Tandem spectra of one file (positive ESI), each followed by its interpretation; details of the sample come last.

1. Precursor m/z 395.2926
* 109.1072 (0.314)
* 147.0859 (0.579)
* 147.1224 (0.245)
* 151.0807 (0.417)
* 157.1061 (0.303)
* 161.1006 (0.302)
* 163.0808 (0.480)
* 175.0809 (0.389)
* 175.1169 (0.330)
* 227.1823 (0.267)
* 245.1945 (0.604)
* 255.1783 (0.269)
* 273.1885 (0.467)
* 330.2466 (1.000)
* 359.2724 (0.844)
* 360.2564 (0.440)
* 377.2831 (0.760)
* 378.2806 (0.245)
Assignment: Ion formula C22H39N2O4+; adduct and structure open. This scan alone may not settle the call. Much of the strong signal is not assigned to this ion. Retention 5.0 min.

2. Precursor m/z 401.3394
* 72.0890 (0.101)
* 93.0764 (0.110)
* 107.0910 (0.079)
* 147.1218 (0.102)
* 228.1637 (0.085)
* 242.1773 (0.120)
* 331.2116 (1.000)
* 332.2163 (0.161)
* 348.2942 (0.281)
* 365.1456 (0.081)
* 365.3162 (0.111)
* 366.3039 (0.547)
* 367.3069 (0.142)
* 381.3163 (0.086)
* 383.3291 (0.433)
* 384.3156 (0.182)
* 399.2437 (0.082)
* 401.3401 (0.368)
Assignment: Ion C22H45N2O4+, likely [M+H]+ of C22H44N2O4; structure open. Retention 4.8 min.
Assigned peaks: 242.1773 C13H24NO3+; 348.2942 C22H38NO2+ (loss of 2 H2O + NH3); 365.3162 C22H41N2O2+ (loss of 2 H2O); 366.3039 C22H40NO3+ (loss of H2O + NH3); 383.3291 C22H43N2O3+ (loss of H2O); 384.3156 C22H42NO4+ (loss of NH3); 401.3401 precursor

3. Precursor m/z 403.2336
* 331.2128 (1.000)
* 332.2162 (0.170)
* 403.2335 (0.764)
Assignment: Ion C18H36NaO8+, likely [M+Na]+ of C18H36O8; structure open. Retention 4.4 min.
Ranked candidates for C18H36O8 [M+Na]+: CC(O)COC(C)COC(C)COC(C)COC(C)COCCC(=O)O, p=30%; CCC(C)COCCOCCOCCOCCOCCOCCC(=O)O, p=12%; CC(O)COC(C)COC(C)COC(C)COC(C)COC(C)C(=O)O (in silico), p=3%; not listed, p=55%

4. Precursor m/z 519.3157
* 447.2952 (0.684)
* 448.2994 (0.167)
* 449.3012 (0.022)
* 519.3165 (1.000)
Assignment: Ion C24H48NaO10+, likely [M+Na]+ of C24H48O10; structure open. Likely class: Carboxylic acids and derivatives. Retention 5.1 min.
Ranked candidates for C24H48O10 [M+Na]+: CC(O)COC(C)COC(C)COC(C)COC(C)COC(C)COC(C)COCCC(=O)O, p=22%; CC(O)COC(C)COC(C)COC(C)COC(C)COC(C)COC(C)COC(C)C(=O)O (in silico), p=4%; CCCCCCCOCCOCCOCCOCCOCCOCCOCCOCCC(=O)O, p=3%; CC(CO)OCC(C)OCC(C)OCC(C)OCC(C)OCC(C)OCC(C)OCCC(=O)O (in silico), p=3%; not listed, p=68%

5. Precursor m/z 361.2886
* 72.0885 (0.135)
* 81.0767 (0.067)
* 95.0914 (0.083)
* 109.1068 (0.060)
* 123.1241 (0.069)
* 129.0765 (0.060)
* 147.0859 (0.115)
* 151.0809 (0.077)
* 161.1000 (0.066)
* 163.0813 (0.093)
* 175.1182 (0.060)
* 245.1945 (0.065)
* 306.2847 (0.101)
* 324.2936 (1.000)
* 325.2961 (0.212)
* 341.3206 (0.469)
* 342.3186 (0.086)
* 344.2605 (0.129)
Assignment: Tentative composition C22H37N2O2+. This scan alone may not settle the call. Much of the strong signal is not assigned to this ion. Retention 5.1 min.

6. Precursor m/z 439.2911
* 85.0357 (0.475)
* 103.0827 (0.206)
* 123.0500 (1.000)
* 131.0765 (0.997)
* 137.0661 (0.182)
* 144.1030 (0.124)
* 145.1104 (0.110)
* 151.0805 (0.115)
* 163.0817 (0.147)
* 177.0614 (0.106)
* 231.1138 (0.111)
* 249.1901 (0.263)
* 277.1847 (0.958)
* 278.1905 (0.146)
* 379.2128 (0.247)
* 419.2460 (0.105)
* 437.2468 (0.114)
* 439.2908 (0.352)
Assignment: Tentative composition C21H43O9+. Another ion of the same compound would help confirm this. Much of the strong signal is not assigned to this ion. Retention 4.8 min.

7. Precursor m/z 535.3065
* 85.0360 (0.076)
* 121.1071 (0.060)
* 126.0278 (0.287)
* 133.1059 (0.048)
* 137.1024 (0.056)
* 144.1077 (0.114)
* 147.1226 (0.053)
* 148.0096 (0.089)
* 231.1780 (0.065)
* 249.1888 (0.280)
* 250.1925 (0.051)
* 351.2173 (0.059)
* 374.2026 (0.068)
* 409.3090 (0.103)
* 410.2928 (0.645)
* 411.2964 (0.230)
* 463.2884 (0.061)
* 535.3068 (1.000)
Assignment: Tentative composition C25H47N2O8S+. Retention 4.6 min.
Ranked candidates for C25H46N2O8S [M+H]+: C[N+](C)(C)CC(CC(=O)[O-])OC(=O)CCCCCCCC=CCCCCCC(=O)NCCS(=O)(=O)O (in silico), p=22%; not listed, p=78%
Assigned peaks: 133.1059 C7H17S+; 147.1226 C8H19S+; 231.1780 C13H27OS+; 374.2026 C18H32NO5S+; 463.2884 C22H43N2O6S+ (loss of C3H4O2)

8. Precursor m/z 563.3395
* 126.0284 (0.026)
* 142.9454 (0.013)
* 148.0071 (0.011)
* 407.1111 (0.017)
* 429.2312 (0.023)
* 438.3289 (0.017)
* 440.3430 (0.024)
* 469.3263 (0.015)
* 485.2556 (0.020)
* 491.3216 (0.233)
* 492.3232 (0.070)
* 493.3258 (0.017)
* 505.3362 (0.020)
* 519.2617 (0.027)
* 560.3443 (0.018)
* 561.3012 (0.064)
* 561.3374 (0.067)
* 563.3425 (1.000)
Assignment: Tentative composition C27H51N2O8S+. This scan alone may not settle the call. Retention 5.2 min.
Ranked candidates for C27H50N2O8S [M+H]+: C[N+](C)(C)CC(CC(=O)[O-])OC(=O)CCCCCCCC=CCCCCCCCC(=O)NCCS(=O)(=O)O (in silico), p=12%; not listed, p=88%
Assigned peaks: 148.0071 C4H6NO3S+; 438.3289 C22H48NO5S+; 440.3430 C25H46NO5+; 485.2556 C25H41O7S+ (loss of C2H10N2O); 491.3216 C24H47N2O6S+ (loss of C3H4O2); 505.3362 C25H49N2O6S+ (loss of C2H2O2); 563.3425 precursor

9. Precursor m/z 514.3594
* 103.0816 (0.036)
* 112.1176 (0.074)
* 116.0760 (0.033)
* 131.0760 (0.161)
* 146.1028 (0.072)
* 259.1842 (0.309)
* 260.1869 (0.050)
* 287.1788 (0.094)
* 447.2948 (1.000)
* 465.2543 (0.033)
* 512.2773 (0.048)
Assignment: Ion C24H52NO10+, likely [M+NH4]+ of C24H48O10; structure open. This scan alone may not settle the call. Retention 5.2 min.
Ranked candidates for C24H48O10 [M+NH4]+: CC(O)COC(C)COC(C)COC(C)COC(C)COC(C)COC(C)COC(C)C(=O)O (in silico), p=13%; not listed, p=87%
Assigned peaks: 447.2948 C23H43O8+ (loss of CH9NO2)

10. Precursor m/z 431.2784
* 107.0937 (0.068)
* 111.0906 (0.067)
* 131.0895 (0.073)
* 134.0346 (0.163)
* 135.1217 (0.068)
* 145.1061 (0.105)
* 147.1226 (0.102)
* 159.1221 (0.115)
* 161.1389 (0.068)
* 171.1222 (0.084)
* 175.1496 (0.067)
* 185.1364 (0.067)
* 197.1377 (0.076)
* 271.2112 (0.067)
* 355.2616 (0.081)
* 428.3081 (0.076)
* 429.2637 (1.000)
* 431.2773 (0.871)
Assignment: Tentative composition C24H40NaO5+. This scan alone may not settle the call. Retention 5.2 min.

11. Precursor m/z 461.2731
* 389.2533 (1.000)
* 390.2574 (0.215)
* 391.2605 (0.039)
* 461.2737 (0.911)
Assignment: Ion C21H42NaO9+, likely [M+Na]+ of C21H42O9; structure open. Retention 4.8 min.
Ranked candidates for C21H42O9 [M+Na]+: CC(O)COC(C)COC(C)COC(C)COC(C)COC(C)COCCC(=O)O, p=24%; CC(O)COC(C)COC(C)COC(C)COC(C)COC(C)COC(C)C(=O)O (in silico), p=11%; not listed, p=65%

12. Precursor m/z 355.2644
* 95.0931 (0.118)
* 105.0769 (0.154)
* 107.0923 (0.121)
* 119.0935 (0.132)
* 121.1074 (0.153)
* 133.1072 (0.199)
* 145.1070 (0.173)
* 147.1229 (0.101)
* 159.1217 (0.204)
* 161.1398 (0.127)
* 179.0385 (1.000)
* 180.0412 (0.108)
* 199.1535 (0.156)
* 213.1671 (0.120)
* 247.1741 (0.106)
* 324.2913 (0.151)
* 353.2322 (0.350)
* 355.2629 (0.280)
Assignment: Ion C24H35O2+, likely [M+H-2H2O]+ of C24H38O4; structure open. Much of the strong signal is not assigned to this ion. Retention 5.2 min.

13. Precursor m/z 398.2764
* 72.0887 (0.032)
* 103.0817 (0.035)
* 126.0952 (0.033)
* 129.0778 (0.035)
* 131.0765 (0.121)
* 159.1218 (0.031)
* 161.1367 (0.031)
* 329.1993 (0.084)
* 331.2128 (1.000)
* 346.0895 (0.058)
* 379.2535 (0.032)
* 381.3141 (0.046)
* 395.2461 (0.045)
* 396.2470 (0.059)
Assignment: Ion C18H40NO8+, likely [M+NH4]+ of C18H36O8; structure open. Another ion of the same compound would help confirm this. Retention 4.5 min.
Assigned peaks: 331.2128 C17H31O6+ (loss of CH9NO2)

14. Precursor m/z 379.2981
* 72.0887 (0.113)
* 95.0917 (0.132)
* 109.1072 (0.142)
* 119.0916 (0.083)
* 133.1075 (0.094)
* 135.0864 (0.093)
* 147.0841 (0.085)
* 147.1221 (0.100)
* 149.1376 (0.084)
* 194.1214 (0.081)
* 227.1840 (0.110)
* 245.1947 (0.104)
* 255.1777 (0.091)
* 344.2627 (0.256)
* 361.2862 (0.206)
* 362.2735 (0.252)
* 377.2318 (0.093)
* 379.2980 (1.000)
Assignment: Tentative composition C22H39N2O3+. This scan alone may not settle the call. Retention 5.0 min.

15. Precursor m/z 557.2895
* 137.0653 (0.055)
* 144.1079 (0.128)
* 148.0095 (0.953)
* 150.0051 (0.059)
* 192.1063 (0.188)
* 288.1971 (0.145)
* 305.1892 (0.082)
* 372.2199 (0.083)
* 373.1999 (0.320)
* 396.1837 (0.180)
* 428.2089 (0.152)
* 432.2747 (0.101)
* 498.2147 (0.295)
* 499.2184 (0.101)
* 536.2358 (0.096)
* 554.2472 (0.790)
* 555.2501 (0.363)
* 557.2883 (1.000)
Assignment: Tentative composition C25H46N2NaO8S+. Another ion of the same compound would help confirm this. Retention 4.6 min.
Assigned peaks: 137.0653 C5H13O2S+; 150.0051 C3H4NO6+; 192.1063 C8H18NO2S+; 396.1837 C18H31NNaO5S+; 498.2147 C22H37NNaO8S+ (loss of C3H9N); 557.2883 precursor

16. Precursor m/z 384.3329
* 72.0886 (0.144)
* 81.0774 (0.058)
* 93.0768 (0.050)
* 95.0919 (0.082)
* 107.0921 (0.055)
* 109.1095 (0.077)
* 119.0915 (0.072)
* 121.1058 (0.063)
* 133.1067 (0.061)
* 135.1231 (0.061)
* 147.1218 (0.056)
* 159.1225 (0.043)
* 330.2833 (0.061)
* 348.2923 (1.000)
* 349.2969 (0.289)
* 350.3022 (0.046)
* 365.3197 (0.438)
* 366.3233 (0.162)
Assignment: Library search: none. No confident formula. Retention 5.1 min.

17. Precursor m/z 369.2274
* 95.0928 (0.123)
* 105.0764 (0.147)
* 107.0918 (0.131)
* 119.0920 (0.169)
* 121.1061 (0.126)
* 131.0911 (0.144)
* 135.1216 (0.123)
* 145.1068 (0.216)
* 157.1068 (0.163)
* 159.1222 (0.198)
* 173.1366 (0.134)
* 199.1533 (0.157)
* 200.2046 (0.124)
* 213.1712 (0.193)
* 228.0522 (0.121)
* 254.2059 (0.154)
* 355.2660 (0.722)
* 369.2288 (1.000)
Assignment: Ion formula C18H34NaO6+; adduct and structure open. Another ion of the same compound would help confirm this. Much of the strong signal is not assigned to this ion. Retention 4.8 min.

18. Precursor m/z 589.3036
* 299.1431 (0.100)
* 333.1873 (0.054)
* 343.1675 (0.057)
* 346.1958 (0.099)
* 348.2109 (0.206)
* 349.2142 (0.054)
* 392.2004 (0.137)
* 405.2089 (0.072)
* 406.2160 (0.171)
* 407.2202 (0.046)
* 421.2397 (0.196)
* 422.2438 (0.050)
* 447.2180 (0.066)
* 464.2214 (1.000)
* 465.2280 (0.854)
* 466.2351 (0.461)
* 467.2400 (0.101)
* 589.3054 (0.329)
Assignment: Ion C33H41N4O6+, likely [M+H]+ of C33H40N4O6; structure open. Retention 4.8 min.
Ranked candidates for C33H40N4O6 [M+H]+: CC=C1C(=CC2=NC(=Cc3[nH]c(CC4NC(=O)C(CC)=C4C)c(C)c3CCC(=O)O)C(CCC(=O)O)=C2C)NC(=O)C1C (in silico), p=13%; not listed, p=87%
Assigned peaks: 333.1873 C23H25O2+; 343.1675 C19H23N2O4+; 346.1958 C22H24N3O+; 348.2109 C22H26N3O+; 405.2089 C26H29O4+; 447.2180 C28H31O5+; 465.2280 C28H33O6+; 466.2351 C26H32N3O5+; 589.3054 precursor

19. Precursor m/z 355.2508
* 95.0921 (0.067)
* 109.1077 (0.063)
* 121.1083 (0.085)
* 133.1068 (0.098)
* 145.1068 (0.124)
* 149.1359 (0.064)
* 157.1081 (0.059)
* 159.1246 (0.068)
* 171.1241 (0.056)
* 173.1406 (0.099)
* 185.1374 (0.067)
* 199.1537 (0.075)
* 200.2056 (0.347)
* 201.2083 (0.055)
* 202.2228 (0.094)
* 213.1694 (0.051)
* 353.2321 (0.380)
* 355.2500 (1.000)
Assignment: Tentative composition C20H35O5+. Retention 4.9 min.

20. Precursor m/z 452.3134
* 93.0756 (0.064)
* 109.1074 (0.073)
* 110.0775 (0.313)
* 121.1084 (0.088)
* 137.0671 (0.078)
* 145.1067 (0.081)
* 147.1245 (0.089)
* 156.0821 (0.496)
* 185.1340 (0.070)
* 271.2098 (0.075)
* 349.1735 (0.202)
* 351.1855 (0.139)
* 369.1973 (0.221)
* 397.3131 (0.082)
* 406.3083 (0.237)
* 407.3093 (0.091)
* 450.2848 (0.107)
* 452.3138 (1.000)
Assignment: Tentative composition C24H42N3O5+. This scan alone may not settle the call. Retention 4.7 min.

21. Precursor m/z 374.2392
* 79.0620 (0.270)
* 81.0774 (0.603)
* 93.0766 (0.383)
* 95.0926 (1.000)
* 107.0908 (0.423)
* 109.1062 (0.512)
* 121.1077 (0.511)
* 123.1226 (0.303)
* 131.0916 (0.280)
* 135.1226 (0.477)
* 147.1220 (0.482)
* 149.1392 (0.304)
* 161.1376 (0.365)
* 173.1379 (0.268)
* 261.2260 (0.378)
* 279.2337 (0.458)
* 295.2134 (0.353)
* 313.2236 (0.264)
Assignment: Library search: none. No confident formula. Fragments with one fitting formula: 149.1392 C5H17N4O+. Retention 4.5 min.

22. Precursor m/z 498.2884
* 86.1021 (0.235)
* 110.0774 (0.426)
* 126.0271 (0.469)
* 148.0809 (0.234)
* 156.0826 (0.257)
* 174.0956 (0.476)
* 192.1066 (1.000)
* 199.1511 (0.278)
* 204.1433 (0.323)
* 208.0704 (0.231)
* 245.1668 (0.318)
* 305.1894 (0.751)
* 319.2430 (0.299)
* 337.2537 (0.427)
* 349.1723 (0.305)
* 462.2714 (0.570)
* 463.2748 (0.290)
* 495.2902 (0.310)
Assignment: Likely Taurocholic acid, CC(CCC(=O)NCCS(=O)(=O)O)C1CCC2C3C(O)CC4CC(O)CCC4(C)C3CC(O)C12C or a close isomer (C26H45NO7S, [M+H-H2O]+). Likely class: Steroids and steroid derivatives. This scan alone may not settle the call. Retention 4.7 min.
Ranked candidates for C26H45NO7S [M+H-H2O]+: Taurocholic acid, CC(CCC(=O)NCCS(=O)(=O)O)C1CCC2C3C(O)CC4CC(O)CCC4(C)C3CC(O)C12C, p=43%; CC(CCC(=O)NCCS(=O)(=O)O)C1CCC2(O)C3C(O)CC4CC(O)CCC4(C)C3CCC12C, p=7%; not listed, p=50%
Assigned peaks: 148.0809 C6H14NOS+; 156.0826 C11H10N+; 174.0956 C8H16NOS+; 192.1066 C8H18NO2S+; 204.1433 C10H22NOS+; 319.2430 C24H31+; 337.2537 C24H33O+; 462.2714 C26H40NO4S+ (loss of 2 H2O)

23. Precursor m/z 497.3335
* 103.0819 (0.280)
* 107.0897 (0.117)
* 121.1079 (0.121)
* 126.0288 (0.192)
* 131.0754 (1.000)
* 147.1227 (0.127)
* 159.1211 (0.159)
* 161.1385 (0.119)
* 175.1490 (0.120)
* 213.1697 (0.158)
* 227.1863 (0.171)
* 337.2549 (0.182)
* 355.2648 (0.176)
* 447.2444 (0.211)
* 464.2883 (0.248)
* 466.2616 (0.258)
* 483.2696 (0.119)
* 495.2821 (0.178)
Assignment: Tentative composition C24H49O10+. Another ion of the same compound would help confirm this. Much of the strong signal is not assigned to this ion. Retention 5.2 min.

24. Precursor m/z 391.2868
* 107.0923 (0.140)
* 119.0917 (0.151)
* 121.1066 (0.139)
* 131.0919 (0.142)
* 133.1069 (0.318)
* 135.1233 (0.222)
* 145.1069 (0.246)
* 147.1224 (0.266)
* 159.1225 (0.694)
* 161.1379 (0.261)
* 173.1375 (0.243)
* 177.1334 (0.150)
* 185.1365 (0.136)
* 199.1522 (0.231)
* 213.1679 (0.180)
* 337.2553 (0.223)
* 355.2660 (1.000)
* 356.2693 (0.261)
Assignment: Ion formula C24H39O4+; adduct and structure open. Much of the strong signal is not assigned to this ion. Retention 5.1 min.

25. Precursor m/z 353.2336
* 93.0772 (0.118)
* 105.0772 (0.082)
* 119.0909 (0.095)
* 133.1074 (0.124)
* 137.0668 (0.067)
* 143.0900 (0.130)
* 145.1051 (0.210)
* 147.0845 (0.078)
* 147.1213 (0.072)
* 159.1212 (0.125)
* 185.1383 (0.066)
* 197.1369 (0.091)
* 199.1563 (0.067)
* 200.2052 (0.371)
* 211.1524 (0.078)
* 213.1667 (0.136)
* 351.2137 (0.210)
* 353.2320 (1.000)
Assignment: Ion formula C20H33O5+; adduct and structure open. This scan alone may not settle the call. Retention 4.9 min.

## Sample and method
Source: Mus musculus
Instrument: impact
Sample: treatment: Trypanosoma cruzi infection (CL+Luc); method: LC-MS C18 positive ESI, maXis Impact; infection phase: post; extract: 50% methanol; time: day 7 post-infection; health: Chagas disease (infected); material: feces; latitude and longitude as deposited: 32.84 N, 117.26 W
Keywords: Chagas, fecal, Trypanosoma cruzi
